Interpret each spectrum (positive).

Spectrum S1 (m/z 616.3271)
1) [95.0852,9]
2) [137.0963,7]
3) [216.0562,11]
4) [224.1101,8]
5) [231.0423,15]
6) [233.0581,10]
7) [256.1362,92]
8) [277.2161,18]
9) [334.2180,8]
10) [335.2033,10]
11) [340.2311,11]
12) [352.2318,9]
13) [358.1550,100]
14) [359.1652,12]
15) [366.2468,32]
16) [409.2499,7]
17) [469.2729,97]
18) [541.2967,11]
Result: Small ions: 95.0852 C7H11+. RT 12.7 min.

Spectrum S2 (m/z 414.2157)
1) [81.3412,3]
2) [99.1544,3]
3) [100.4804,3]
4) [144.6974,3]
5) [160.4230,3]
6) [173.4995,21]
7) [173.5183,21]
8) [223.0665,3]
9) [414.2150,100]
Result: Tentative composition C21H33KN3O3+. This ion alone may not settle the call. RT 14.3 min.

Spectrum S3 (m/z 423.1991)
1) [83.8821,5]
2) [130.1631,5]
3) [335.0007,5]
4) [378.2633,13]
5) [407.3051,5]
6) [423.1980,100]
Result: The ion is C20H32NaO8+. This ion alone may not settle the call. RT 14.5 min.

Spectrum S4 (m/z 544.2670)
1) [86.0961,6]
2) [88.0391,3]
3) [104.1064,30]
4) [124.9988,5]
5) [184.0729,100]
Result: Tentative formulas, best first: C26H43NO9P+, score 0.71; C31H39NNaO6+, score 0.12. The first would be C26H42NO9P as [M+H]+. If C26H43NO9P+: peaks explained: 184.0729 C5H15NO4P+, 124.9988 C2H6O4P+, 104.1064 C5H14NO+, 86.0961 C5H12N+. RT 15.0 min.

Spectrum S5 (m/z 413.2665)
1) [94.9395,26]
2) [140.9034,32]
3) [185.9511,27]
4) [189.0159,57] C8H6NaO4+
5) [301.1398,100] C16H22NaO4+ (C8H16 lost)
Result: [M+Na]+ of C24H38O4; a weak lead is Diisooctyl phthalate, CC(C)CCCCCOC(=O)c1ccccc1C(=O)OCCCCCC(C)C or something close to it. Class: Benzene and substituted derivatives. Estimated probability 0.61. RT 15.7 min.
Candidates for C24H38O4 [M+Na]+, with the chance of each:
  Dioctyl Phthalate, CCCCCCCCOC(=O)c1ccccc1C(=O)OCCCCCCCC 0.30
  Diisooctyl phthalate, CC(C)CCCCCOC(=O)c1ccccc1C(=O)OCCCCCC(C)C 0.12
  none of these 0.58

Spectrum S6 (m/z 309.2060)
1) [83.0850,8] C6H11+
2) [85.0279,62] C4H5O2+
3) [87.0435,27] C4H7O2+
4) [115.0384,100] C5H7O3+ (C13H22O lost)
5) [119.0848,9] C9H11+ (C9H18O4 lost)
6) [133.1006,23] C10H13+ (C8H16O4 lost)
7) [137.0592,10] C8H9O2+ (C10H20O2 lost)
8) [147.1160,10] C11H15+ (C7H14O4 lost)
9) [151.1115,9] C10H15O+ (C8H14O3 lost)
10) [161.0953,19] C11H13O+ (C7H16O3 lost)
11) [165.0542,32] C9H9O3+ (C9H20O lost)
12) [175.1111,100] C12H15O+ (C6H14O3 lost)
13) [188.0822,6]
14) [193.1223,28] C12H17O2+ (C6H12O2 lost)
15) [203.1064,15]
16) [221.1166,75] C13H17O3+ (C5H12O lost)
17) [233.8434,6]
18) [287.9772,6]
Result: Ion C18H29O4+, likely [M+H]+ of C18H28O4; structure open. Estimated probability 0.82. RT 15.8 min.

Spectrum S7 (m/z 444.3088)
1) [83.0849,20] C6H11+
2) [98.9835,17] H4O4P+
3) [101.0955,30] C6H13O+
4) [124.9989,9] C2H6O4P+
5) [140.1613,4]
6) [143.0097,22] C2H8O5P+
7) [199.0723,100] C6H16O5P+
8) [225.0884,5] C8H18O5P+
9) [299.1612,7] C12H28O6P+ (C8H19NO lost)
Result: Ion C20H47NO7P+, likely [M+NH4]+ of C20H43O7P; structure open. Estimated probability 0.81. RT 16.1 min.
Candidates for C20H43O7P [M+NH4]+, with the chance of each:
  CCCCCCOCCOP(=O)(OCCOCCCC)OCCOCCCC (in silico) 0.10
  none of these 0.90

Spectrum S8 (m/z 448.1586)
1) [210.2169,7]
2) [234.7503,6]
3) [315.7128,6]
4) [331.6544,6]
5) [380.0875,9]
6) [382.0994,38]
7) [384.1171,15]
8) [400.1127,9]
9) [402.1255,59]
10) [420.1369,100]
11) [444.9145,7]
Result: Tentative formulas, best first: C26H26NO4S+, score 0.15. RT 17.3 min.

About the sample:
Organism: Sorghum bicolor
MS platform: Orbitrap Fusion
Study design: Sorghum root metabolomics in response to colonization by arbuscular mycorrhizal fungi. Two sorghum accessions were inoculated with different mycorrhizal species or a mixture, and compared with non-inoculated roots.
Material: root
Method: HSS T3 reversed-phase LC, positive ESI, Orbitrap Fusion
Strain: accession PI56
Study: Sorghum Root Metabolomics
Keywords: Sorghum, root, plant
MassIVE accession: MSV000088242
